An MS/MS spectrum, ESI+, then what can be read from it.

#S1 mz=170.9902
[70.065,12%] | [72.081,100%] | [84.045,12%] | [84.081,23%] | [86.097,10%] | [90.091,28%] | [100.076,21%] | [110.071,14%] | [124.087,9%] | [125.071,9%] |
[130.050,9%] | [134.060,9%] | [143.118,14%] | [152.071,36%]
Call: Unknown. tR 19 s.

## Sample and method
Species: Mus musculus
Acquired on: Q Exactive
Run details: method: reverse phase C18, positive ESI, Q Exactive; extract: methanol-water (1:1); material: colon
Data set: ABX 3D Mouse Plates 1-16
MassIVE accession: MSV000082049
